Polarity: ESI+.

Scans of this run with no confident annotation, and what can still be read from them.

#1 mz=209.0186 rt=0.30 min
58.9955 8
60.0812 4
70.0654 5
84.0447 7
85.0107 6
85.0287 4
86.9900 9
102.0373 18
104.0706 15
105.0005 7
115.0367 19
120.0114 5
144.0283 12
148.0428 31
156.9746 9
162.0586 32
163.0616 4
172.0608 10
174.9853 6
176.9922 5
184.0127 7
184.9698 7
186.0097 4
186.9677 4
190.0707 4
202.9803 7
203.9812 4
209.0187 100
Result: Precursor loses CH4O to 176.9922. By mass alone: 85.0287 C4H5O2+, 84.0447 C4H6NO+.

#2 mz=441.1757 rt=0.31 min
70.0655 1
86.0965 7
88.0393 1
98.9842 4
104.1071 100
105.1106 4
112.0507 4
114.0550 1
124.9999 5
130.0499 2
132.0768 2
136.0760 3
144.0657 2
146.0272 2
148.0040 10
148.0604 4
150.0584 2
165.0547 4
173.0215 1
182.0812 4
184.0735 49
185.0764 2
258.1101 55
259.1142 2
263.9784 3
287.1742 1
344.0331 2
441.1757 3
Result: By mass alone: 104.1071 C5H14NO+, 86.0965 C5H12N+.

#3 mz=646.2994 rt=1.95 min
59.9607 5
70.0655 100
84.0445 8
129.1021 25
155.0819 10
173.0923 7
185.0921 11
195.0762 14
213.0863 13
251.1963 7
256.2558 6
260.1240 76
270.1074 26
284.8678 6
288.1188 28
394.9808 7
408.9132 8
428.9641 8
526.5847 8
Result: By mass alone: 173.0923 C7H13N2O3+, 155.0819 C7H11N2O2+, 84.0445 C4H6NO+, 70.0655 C4H8N+.
